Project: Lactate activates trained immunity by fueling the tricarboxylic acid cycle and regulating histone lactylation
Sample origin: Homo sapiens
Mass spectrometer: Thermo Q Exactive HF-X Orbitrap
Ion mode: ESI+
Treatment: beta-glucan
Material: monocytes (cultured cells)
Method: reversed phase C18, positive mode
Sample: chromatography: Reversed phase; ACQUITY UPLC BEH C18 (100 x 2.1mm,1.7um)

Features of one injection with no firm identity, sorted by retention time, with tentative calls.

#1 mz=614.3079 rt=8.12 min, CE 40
# S > 50 %
104.1070 [C5H14NO+], 184.0734
# M 15–50 %
86.0965 [C5H12N+], 124.9998 [C2H6O4P+], 614.3055 [precursor]
# W ≤ 15 %
60.0809 [C3H10N+], 90.9215, 98.0344, 114.8889, 208.9484 [C4H2O8P+], 303.7595, 306.2135, 396.4441, 396.8382
Result: Ion formula probably C30H49NO10P+. Likely class: Glycerophospholipids.

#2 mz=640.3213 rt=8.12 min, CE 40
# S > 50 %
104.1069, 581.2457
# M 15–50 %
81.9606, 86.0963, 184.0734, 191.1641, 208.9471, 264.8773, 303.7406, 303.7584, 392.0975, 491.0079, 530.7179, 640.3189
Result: Ion formula probably C30H52NNaO10P+. This ion alone may not settle the call.

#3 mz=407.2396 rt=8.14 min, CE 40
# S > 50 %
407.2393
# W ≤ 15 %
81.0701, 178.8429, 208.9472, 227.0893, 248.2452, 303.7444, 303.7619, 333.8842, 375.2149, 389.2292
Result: Ion formula probably C21H36NaO6+.

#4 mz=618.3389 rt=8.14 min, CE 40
# S > 50 %
104.1069 [C5H14NO+], 184.0731
# M 15–50 %
86.0963 [C5H12N+], 124.9997 [C2H6O4P+], 258.1100 [C8H21NO6P+]
# W ≤ 15 %
60.0810 [C3H10N+], 208.9408, 208.9506, 238.2499, 303.7411, 303.7593, 392.8553, 485.1679, 560.2607 [C26H43NO10P+ (loss of C4H10)]
Result: Likely formula C30H52NO10P ([M+H]+, ion C30H53NO10P+). Likely class: Glycerophospholipids.

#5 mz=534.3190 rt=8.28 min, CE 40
# S > 50 %
104.1069 [C5H14NO+], 184.0732
# M 15–50 %
86.0963 [C5H12N+], 124.9997 [C2H6O4P+], 534.3184 [precursor]
# W ≤ 15 %
60.0809 [C3H10N+], 71.0729, 98.9840 [H4O4P+], 516.3065 [C26H47NO7P+ (loss of H2O)]
Result: Likely the lipid PC 18:2 (C26H48NO8P, [M+H]+).

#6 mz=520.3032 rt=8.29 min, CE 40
# S > 50 %
184.0732
# M 15–50 %
86.0965 [C5H12N+], 104.1069 [C5H14NO+], 303.7503, 502.2906 [C25H45NO7P+ (loss of H2O)]
# W ≤ 15 %
60.0810 [C3H10N+], 71.0731, 124.9999 [C2H6O4P+], 182.1431, 185.0774, 212.1270, 520.3098
Result: Tentatively the lipid LPC 17:3;O (C25H46NO8P, [M+H]+).

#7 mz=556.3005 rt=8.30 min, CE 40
# S > 50 %
104.1069 [C5H14NO+], 497.2266 [C23H39NaO8P+ (loss of C3H9N)]
# M 15–50 %
86.0963 [C5H12N+], 146.9817 [C2H5NaO4P+], 373.2346
# W ≤ 15 %
81.0333 [C5H5O+], 117.0698 [C9H9+], 184.0737, 208.9435, 303.7502, 351.7440, 399.8962, 406.3747, 454.4194
Result: Likely formula C26H48NO8P ([M+Na]+, ion C26H48NNaO8P+). Likely class: Glycerophospholipids.
Possible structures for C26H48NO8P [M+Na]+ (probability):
  CCCCCc1oc(CCCCCCC(=O)OCC(O)COP(=O)([O-])OCC[N+](C)(C)C)c(C)c1C (in silico) 0.12
  CCCCCc1oc(CCCCCCC(=O)OC(CO)COP(=O)([O-])OCC[N+](C)(C)C)c(C)c1C (in silico) 0.05
  other 0.83

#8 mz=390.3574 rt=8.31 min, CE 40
# S > 50 %
390.3568 [precursor]
# M 15–50 %
328.3201 [C20H42NO2+ (loss of C2H6O2)]
# W ≤ 15 %
57.0701 [C4H9+], 70.0651 [C4H8N+], 86.0963 [C5H12N+], 88.0757 [C4H10NO+], 102.0913 [C5H12NO+], 126.0219, 132.1019 [C6H14NO2+], 146.1175 [C7H16NO2+], 240.2683 [C16H34N+], 266.2840, 284.2944 [C18H38NO+], 303.7542
Result: Likely CCCCCCCCCCCCCCN(CCOCCO)CCOCCO or a close isomer (C22H47NO4, [M+H]+).
Possible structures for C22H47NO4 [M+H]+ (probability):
  CCCCCCCCCCCCCCN(CCOCCO)CCOCCO 0.74
  other 0.26
